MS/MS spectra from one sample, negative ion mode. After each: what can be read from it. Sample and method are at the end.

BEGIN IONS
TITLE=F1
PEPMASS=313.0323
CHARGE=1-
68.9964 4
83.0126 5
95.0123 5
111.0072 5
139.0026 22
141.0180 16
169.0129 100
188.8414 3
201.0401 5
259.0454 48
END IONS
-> Ranked ion formulas (unconfirmed): C10H14ClO9- (95% of fragment height); C9H15ClN2O6P- (95% of fragment height). RT = 407 s Collision energy 30.

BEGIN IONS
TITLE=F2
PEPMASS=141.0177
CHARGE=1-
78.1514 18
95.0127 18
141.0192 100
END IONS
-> Ion formula probably C6H5O4-. This ion alone may not settle the call. RT = 407 s Collision energy 30.

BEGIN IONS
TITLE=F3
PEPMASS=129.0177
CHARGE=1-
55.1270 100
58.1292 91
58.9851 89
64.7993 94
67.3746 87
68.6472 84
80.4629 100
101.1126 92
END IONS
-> Composition C5H5O4-; not identified further. This scan alone may not settle the call. Much of the strong signal is not assigned to this ion. RT = 408 s Collision energy 30.

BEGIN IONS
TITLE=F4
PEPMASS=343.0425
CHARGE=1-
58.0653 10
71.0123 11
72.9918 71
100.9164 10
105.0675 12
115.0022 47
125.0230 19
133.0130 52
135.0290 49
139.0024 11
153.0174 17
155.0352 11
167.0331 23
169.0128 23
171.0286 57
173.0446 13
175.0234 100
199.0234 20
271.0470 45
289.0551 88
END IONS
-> Fragments with one fitting formula: 115.0022 C4H3O4-, 72.9918 C2HO3-, 71.0123 C3H3O2-, 58.0653 C3H8N-. Ranked ion formulas (unconfirmed): C12H12ClN4O6- (97% of fragment height). RT = 409 s Collision energy 30.

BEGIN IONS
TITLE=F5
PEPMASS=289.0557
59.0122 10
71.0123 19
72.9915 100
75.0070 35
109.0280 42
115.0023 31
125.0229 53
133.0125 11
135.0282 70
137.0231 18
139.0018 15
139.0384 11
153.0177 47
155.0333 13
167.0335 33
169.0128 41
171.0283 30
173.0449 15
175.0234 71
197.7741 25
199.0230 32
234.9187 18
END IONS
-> Ion formula probably C11H13O9-. RT = 416 s Collision energy 30.
Peaks: 59.0122 C2H3O2-; 71.0123 C3H3O2-; 72.9915 C2HO3-; 75.0070 C2H3O3-; 109.0280 C6H5O2-; 115.0023 C4H3O4-; 125.0229 C6H5O3-; 133.0125 C4H5O5-; 135.0282 C4H7O5-; 137.0231 C7H5O3-; 139.0384 C7H7O3-; 153.0177 C7H5O4-; 155.0333 C7H7O4-; 167.0335 C8H7O4-; 169.0128 C7H5O5-; 171.0283 C7H7O5-; 173.0449 C7H9O5-; 175.0234 C6H7O6-; 199.0230 C8H7O6-

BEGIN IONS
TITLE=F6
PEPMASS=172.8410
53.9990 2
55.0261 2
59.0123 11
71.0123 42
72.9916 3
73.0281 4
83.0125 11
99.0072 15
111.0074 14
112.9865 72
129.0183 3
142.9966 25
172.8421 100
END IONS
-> Unassigned. The spectrum may be mixed. RT = 417 s Collision energy 30.

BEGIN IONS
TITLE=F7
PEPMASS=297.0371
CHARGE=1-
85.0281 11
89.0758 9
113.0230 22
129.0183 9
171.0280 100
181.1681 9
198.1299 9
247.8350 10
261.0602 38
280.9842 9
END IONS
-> Ion C10H14ClO8-, likely [M+Cl]- of C10H14O8; structure open. This ion alone may not settle the call. RT = 418 s Collision energy 30.
Peaks: 85.0281 C4H5O2-; 113.0230 C5H5O3-; 129.0183 C5H5O4-; 171.0280 C7H7O5-; 261.0602 C10H13O8-

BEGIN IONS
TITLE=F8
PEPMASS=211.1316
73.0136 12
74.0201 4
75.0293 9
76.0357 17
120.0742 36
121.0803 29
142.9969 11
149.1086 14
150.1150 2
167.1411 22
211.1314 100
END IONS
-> Losses from the precursor: CO2 to 167.1411. RT = 419 s Collision energy 30.

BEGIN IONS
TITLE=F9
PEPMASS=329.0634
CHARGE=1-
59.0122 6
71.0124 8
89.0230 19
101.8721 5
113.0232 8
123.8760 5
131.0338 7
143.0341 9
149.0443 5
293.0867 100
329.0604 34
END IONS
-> Ion formula probably C11H18ClO9-. This ion alone may not settle the call. RT = 420 s Collision energy 30.
Peaks: 59.0122 C2H3O2-; 71.0124 C3H3O2-; 89.0230 C3H5O3-; 113.0232 C5H5O3-; 131.0338 C5H7O4-; 143.0341 C6H7O4-; 149.0443 C5H9O5-; 293.0867 C11H17O9-; 329.0604 precursor

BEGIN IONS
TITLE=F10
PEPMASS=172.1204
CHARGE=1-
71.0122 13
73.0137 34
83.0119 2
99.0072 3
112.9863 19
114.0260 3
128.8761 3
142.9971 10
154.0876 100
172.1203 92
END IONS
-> No annotation. RT = 420 s Collision energy 30.

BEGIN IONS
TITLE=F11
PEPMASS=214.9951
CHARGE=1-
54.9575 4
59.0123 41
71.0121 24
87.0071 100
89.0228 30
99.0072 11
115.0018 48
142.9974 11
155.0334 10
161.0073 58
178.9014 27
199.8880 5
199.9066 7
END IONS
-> Fragments with one fitting formula: 115.0018 C4H3O4-, 89.0228 C3H5O3-, 87.0071 C3H3O3-, 71.0121 C3H3O2-, 59.0123 C2H3O2-. Ranked ion formulas (unconfirmed): C5H8ClO7- (76% of fragment height). RT = 421 s Collision energy 30.

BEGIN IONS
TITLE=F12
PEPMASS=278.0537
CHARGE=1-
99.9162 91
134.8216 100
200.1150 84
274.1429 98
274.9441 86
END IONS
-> Ion formula probably C8H13N3O6P-. Much of the strong signal is not assigned to this ion. RT = 421 s Collision energy 30.

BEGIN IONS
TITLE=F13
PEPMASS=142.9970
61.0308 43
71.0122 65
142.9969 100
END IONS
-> Ion formula probably C5H3O5-. This scan alone may not settle the call. RT = 421 s Collision energy 30.
Peaks: 71.0122 C3H3O2-; 142.9969 precursor

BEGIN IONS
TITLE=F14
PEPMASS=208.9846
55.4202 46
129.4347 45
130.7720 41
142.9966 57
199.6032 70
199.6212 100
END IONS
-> Composition C6H6ClO6-; not identified further. This ion alone may not settle the call. Much of the strong signal is not assigned to this ion. RT = 422 s Collision energy 30.

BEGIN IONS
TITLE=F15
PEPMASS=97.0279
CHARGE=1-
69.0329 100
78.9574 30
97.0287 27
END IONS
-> Ion C5H5O2-, likely [M-H]- of C5H6O2; structure open. RT = 428 s Collision energy 30.
Peaks: 69.0329 C4H5O-; 97.0287 precursor

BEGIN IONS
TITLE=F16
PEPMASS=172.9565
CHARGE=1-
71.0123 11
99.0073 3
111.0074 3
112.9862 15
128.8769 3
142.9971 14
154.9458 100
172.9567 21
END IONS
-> Likely inorganic or metal-containing ion. RT = 439 s Collision energy 30.

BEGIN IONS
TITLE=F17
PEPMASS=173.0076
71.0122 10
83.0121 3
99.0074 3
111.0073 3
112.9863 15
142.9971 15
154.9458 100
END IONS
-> Composition C6H5O6-; not identified further. Much of the strong signal is not assigned to this ion. The spectrum may be mixed. RT = 440 s Collision energy 30.

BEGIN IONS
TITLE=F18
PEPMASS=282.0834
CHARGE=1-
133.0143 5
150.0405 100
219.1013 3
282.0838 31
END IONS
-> Tentatively Guanosine, Nc1nc2c(ncn2C2OC(CO)C(O)C2O)c(=O)[nH]1 or a related isomer (C10H13N5O5, [M-H]-). RT = 441 s Collision energy 30.
Candidates for C10H13N5O5 [M-H]-, with the chance of each: Guanosine, Nc1nc2c(ncn2C2OC(CO)C(O)C2O)c(=O)[nH]1 0.41; Crotonoside, Nc1nc(O)nc2c1ncn2C1OC(CO)C(O)C1O 0.06; Nc1c2ncn(C3OC(CO)C(O)C3O)c2nc[n+]1[O-] 0.04; Nc1nc2c(ncn2CC2OC(O)C(O)C2O)c(=O)[nH]1 0.03; other 0.46
Peaks: 150.0405 C5H4N5O-; 282.0838 precursor

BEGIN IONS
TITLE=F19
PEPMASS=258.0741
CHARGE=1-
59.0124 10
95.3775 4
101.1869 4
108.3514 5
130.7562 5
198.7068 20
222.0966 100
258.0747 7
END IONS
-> Ion C8H17ClNO6-, likely [M+Cl]- of C8H17NO6; structure open. RT = 442 s Collision energy 30.
Candidates for C8H17NO6 [M+Cl]-, with the chance of each: N-(1,3,4,5,6-pentahydroxyhexan-2-yl)acetamide, CC(=O)NC(CO)C(O)C(O)C(O)CO 0.23; other 0.77
Peaks: 59.0124 C2H3O2-; 222.0966 C8H16NO6-; 258.0747 precursor

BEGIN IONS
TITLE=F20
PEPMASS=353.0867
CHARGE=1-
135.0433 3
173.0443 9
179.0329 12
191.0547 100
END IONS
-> Likely Chlorogenic Acid, O=C(C=Cc1ccc(O)c(O)c1)OC1CC(O)(C(=O)O)CC(O)C1O (C16H18O9, [M-H]-). Class: Organooxygen compounds. RT = 442 s Collision energy 30.
Candidates for C16H18O9 [M-H]-, with the chance of each: Chlorogenic Acid, O=C(C=Cc1ccc(O)c(O)c1)OC1CC(O)(C(=O)O)CC(O)C1O 0.89; other 0.11
Peaks: 173.0443 C7H9O5- from *C1CC(O)(C(=O)O)CC(O)C1O; 179.0329 C9H7O4- caffeate; 191.0547 C7H11O6- quinate

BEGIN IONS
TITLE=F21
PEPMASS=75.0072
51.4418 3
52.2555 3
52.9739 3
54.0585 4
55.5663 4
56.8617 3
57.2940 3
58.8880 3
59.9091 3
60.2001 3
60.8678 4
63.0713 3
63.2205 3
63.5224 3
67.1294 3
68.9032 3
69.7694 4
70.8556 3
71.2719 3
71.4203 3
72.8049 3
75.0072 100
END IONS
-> Likely inorganic or metal-containing ion. RT = 443 s Collision energy 30.

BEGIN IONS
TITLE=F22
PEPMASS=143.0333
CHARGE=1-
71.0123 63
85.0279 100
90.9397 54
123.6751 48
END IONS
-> Composition C6H7O4-; not identified further. RT = 450 s Collision energy 30.
Peaks: 71.0123 C3H3O2-; 85.0279 C4H5O2-

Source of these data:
Source: Homo sapiens
Instrument: Thermo Q Exactive Plus Orbitrap
Sample metadata: material: jejunum lumen supernatant; method: HILIC, negative mode; time: time point 7; factor: Time point 7
Project: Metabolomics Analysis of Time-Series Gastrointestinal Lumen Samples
